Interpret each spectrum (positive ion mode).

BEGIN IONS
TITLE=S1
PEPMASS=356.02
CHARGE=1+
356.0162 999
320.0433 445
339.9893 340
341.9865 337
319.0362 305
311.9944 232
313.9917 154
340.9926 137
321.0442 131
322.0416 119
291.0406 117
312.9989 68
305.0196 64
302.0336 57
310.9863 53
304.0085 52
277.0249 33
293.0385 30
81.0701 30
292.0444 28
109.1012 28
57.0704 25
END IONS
Small ions: 109.1012 C8H13+, 81.0701 C6H9+, 57.0704 C4H9+. RT = 7.1 min

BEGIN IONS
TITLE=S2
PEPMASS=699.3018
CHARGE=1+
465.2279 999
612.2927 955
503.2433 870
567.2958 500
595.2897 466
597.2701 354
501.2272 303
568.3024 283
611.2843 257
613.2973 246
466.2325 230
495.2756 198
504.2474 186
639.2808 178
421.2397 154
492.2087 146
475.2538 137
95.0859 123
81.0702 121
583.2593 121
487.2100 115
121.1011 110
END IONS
Small ions: 95.0859 C7H11+, 81.0702 C6H9+. RT = 7.1 min

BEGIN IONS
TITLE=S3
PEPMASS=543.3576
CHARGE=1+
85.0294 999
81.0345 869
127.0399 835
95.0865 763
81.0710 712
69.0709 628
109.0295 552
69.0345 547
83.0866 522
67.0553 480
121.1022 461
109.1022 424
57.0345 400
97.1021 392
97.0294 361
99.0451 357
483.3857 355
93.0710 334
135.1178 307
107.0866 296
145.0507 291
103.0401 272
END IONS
Small ions: 127.0399 C6H7O3+, 109.1022 C8H13+, 109.0295 C6H5O2+, 107.0866 C8H11+, 103.0401 C4H7O3+, 99.0451 C5H7O2+, 97.1021 C7H13+, 97.0294 C5H5O2+, 95.0865 C7H11+, 93.0710 C7H9+, 85.0294 C4H5O2+, 83.0866 C6H11+, 81.0710 C6H9+, 81.0345 C5H5O+, 69.0709 C5H9+, 69.0345 C4H5O+, 67.0553 C5H7+, 57.0345 C3H5O+. RT = 7.1 min

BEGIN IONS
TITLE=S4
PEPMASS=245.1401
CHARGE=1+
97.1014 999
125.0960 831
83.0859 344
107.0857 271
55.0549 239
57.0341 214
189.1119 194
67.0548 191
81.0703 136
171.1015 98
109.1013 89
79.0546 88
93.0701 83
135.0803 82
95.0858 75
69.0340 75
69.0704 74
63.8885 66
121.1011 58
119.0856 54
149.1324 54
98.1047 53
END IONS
Small ions: 149.1324 C11H17+, 109.1013 C8H13+, 107.0857 C8H11+, 97.1014 C7H13+, 95.0858 C7H11+, 93.0701 C7H9+, 83.0859 C6H11+, 81.0703 C6H9+, 79.0546 C6H7+, 69.0704 C5H9+, 69.0340 C4H5O+, 67.0548 C5H7+, 57.0341 C3H5O+, 55.0549 C4H7+. RT = 7.1 min

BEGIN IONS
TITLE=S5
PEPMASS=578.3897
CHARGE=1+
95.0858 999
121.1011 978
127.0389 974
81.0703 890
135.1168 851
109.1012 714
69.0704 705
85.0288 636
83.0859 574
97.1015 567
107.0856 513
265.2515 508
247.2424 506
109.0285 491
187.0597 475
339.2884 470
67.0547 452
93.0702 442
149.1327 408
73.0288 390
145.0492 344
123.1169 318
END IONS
Small ions: 149.1327 C11H17+, 109.1012 C8H13+, 107.0856 C8H11+, 97.1015 C7H13+, 95.0858 C7H11+, 93.0702 C7H9+, 85.0288 C4H5O2+, 83.0859 C6H11+, 81.0703 C6H9+, 73.0288 C3H5O2+, 69.0704 C5H9+, 67.0547 C5H7+. RT = 7.1 min

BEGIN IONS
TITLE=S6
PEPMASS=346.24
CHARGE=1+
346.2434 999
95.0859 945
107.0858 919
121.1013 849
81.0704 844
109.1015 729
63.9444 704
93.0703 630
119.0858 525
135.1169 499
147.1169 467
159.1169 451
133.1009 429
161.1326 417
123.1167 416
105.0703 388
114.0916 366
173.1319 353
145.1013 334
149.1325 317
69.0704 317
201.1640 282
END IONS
Small ions: 161.1326 C12H17+, 119.0858 C9H11+, 109.1015 C8H13+, 107.0858 C8H11+, 105.0703 C8H9+, 95.0859 C7H11+, 93.0703 C7H9+, 81.0704 C6H9+, 69.0704 C5H9+. RT = 7.2 min

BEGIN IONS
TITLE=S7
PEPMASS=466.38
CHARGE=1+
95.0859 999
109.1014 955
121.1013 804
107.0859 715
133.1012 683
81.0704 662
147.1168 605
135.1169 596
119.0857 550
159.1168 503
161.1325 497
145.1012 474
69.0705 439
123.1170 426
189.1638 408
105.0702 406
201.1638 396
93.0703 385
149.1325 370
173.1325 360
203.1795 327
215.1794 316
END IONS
Small ions: 173.1325 C13H17+, 161.1325 C12H17+, 149.1325 C11H17+, 119.0857 C9H11+, 109.1014 C8H13+, 107.0859 C8H11+, 105.0702 C8H9+, 95.0859 C7H11+, 93.0703 C7H9+, 81.0704 C6H9+, 69.0705 C5H9+. RT = 7.2 min

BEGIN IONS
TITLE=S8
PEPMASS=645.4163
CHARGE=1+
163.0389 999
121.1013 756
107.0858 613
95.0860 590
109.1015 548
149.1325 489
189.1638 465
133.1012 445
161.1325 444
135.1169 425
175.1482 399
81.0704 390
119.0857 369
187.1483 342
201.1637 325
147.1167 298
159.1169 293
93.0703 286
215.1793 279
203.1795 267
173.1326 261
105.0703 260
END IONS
Small ions: 173.1326 C13H17+, 161.1325 C12H17+, 149.1325 C11H17+, 119.0857 C9H11+, 109.1015 C8H13+, 107.0858 C8H11+, 105.0703 C8H9+, 95.0860 C7H11+, 93.0703 C7H9+, 81.0704 C6H9+. RT = 7.2 min

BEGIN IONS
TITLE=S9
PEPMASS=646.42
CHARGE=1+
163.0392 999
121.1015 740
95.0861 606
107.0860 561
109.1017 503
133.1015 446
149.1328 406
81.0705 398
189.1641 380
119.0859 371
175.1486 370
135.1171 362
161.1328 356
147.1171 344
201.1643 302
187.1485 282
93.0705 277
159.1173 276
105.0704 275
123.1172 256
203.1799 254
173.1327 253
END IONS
Small ions: 173.1327 C13H17+, 161.1328 C12H17+, 149.1328 C11H17+, 119.0859 C9H11+, 109.1017 C8H13+, 107.0860 C8H11+, 105.0704 C8H9+, 95.0861 C7H11+, 93.0705 C7H9+, 81.0705 C6H9+. RT = 7.2 min

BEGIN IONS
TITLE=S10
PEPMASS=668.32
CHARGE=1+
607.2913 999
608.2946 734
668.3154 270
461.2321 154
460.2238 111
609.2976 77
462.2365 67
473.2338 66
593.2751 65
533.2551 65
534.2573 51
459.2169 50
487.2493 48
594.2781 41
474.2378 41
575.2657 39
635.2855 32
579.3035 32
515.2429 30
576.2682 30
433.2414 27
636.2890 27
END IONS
Ion formula probably C38H43N4O7+. What was isolated is the M+1 isotope of that ion. Confidence 0.51. RT = 7.3 min

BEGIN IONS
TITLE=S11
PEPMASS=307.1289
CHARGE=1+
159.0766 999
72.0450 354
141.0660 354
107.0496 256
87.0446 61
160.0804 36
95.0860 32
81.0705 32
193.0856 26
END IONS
Small ions: 159.0766 C6H11N2O3+, 141.0660 C6H9N2O2+, 107.0496 C7H7O+, 87.0446 C4H7O2+, 72.0450 C3H6NO+. RT = 7.3 min

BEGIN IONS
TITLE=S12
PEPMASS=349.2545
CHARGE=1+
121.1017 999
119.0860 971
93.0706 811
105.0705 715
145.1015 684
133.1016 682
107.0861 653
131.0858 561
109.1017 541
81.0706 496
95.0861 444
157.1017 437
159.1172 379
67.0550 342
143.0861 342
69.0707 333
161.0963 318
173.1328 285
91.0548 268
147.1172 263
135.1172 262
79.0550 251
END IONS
Small ions: 173.1328 C13H17+, 157.1017 C12H13+, 143.0861 C11H11+, 119.0860 C9H11+, 109.1017 C8H13+, 107.0861 C8H11+, 105.0705 C8H9+, 95.0861 C7H11+, 93.0706 C7H9+, 91.0548 C7H7+, 81.0706 C6H9+, 79.0550 C6H7+, 69.0707 C5H9+, 67.0550 C5H7+. Possible markers: 91.0548 (benzyl or tropylium). RT = 7.4 min

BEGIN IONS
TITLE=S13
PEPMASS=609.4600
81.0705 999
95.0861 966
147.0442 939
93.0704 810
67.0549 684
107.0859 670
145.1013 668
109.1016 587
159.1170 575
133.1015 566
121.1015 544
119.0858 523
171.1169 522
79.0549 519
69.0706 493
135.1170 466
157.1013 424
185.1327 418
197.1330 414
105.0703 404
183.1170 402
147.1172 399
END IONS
Small ions: 171.1169 C13H15+, 157.1013 C12H13+, 119.0858 C9H11+, 109.1016 C8H13+, 107.0859 C8H11+, 105.0703 C8H9+, 95.0861 C7H11+, 93.0704 C7H9+, 81.0705 C6H9+, 79.0549 C6H7+, 69.0706 C5H9+, 67.0549 C5H7+. RT = 7.5 min

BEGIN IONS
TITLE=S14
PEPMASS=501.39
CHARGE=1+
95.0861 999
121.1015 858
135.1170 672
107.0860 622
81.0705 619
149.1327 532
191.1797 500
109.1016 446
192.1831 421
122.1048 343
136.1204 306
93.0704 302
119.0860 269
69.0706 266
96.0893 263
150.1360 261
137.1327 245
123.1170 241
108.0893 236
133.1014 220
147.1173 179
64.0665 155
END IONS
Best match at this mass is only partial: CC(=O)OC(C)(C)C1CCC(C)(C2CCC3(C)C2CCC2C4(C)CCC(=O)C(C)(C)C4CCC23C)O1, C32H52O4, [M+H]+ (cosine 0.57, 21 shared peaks). Small ions: 149.1327 C11H17+, 137.1327 C10H17+, 119.0860 C9H11+, 109.1016 C8H13+, 107.0860 C8H11+, 95.0861 C7H11+, 93.0704 C7H9+, 81.0705 C6H9+, 69.0706 C5H9+. RT = 7.5 min

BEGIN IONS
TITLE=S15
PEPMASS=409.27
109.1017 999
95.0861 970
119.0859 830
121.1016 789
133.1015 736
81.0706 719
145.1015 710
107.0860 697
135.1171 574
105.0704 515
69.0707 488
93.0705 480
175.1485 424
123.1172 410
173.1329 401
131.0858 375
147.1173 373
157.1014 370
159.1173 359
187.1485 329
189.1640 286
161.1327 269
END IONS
Small ions: 173.1329 C13H17+, 161.1327 C12H17+, 157.1014 C12H13+, 119.0859 C9H11+, 109.1017 C8H13+, 107.0860 C8H11+, 105.0704 C8H9+, 95.0861 C7H11+, 93.0705 C7H9+, 81.0706 C6H9+, 69.0707 C5H9+. RT = 7.5 min

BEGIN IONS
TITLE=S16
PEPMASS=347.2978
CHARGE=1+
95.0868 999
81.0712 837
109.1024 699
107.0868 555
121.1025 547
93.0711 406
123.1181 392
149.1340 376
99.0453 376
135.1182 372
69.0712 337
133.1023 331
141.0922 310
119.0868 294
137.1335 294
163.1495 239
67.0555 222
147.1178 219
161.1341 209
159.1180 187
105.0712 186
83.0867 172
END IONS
Small ions: 141.0922 C8H13O2+, 137.1335 C10H17+. RT = 7.5 min

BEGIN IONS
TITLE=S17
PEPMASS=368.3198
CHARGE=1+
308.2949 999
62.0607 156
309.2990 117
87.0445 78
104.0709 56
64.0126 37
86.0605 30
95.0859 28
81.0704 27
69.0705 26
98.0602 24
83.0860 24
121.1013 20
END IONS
Small ions: 104.0709 C4H10NO2+, 87.0445 C4H7O2+, 62.0607 C2H8NO+. RT = 7.5 min

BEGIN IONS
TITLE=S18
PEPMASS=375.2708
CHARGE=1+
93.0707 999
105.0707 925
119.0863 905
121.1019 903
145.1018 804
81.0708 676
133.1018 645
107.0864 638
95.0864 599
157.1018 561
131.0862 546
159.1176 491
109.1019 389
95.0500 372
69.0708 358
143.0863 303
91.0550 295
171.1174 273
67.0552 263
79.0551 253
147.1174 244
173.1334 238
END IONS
Small ions: 173.1334 C13H17+, 171.1174 C13H15+, 157.1018 C12H13+, 143.0863 C11H11+, 119.0863 C9H11+, 109.1019 C8H13+, 107.0864 C8H11+, 105.0707 C8H9+, 95.0864 C7H11+, 95.0500 C6H7O+, 93.0707 C7H9+, 91.0550 C7H7+, 81.0708 C6H9+, 79.0551 C6H7+, 69.0708 C5H9+, 67.0552 C5H7+. Possible markers: 91.0550 (benzyl or tropylium). RT = 7.6 min

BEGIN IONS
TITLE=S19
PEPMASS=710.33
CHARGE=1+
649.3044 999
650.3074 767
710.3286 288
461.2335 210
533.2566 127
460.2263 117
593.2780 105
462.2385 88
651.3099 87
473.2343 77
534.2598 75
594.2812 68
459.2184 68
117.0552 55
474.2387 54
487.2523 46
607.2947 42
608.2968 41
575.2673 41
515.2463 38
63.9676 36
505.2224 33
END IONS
Small ions: 117.0552 C5H9O3+. RT = 7.6 min

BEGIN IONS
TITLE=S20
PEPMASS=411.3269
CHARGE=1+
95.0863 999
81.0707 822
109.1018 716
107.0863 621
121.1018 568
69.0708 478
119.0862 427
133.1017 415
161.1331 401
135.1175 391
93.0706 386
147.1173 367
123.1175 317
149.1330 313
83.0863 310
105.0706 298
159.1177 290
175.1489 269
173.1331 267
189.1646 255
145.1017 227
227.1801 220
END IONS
Small ions: 173.1331 C13H17+, 161.1331 C12H17+, 149.1330 C11H17+, 119.0862 C9H11+, 109.1018 C8H13+, 107.0863 C8H11+, 105.0706 C8H9+, 95.0863 C7H11+, 93.0706 C7H9+, 83.0863 C6H11+, 81.0707 C6H9+, 69.0708 C5H9+. RT = 7.6 min

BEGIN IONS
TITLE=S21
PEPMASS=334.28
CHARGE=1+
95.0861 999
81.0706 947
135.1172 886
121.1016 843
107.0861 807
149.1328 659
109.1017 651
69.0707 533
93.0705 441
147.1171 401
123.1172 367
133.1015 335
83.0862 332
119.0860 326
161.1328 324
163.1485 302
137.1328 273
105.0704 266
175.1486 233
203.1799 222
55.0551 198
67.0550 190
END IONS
Small ions: 119.0860 C9H11+, 109.1017 C8H13+, 107.0861 C8H11+, 105.0704 C8H9+, 95.0861 C7H11+, 93.0705 C7H9+, 83.0862 C6H11+, 81.0706 C6H9+, 69.0707 C5H9+, 67.0550 C5H7+, 55.0551 C4H7+. RT = 7.6 min

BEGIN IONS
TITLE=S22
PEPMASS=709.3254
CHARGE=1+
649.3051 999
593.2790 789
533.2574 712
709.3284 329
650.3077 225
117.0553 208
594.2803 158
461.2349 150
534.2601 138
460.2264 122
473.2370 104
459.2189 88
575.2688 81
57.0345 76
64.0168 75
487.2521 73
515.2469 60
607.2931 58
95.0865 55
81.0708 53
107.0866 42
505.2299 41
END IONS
Small ions: 117.0553 C5H9O3+, 95.0865 C7H11+, 81.0708 C6H9+, 57.0345 C3H5O+. RT = 7.6 min

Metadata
Source: Euphorbiaceae
MS platform: Q-Exactive Plus
Preparation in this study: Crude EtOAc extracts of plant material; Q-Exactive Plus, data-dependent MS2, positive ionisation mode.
Method: Q-Exactive Plus, ddMS2, positive mode
Extract: ethyl acetate
Setting: New Caledonia
Material: plant crude extract
Data set: New Caledonian Euphorbiaceae part1
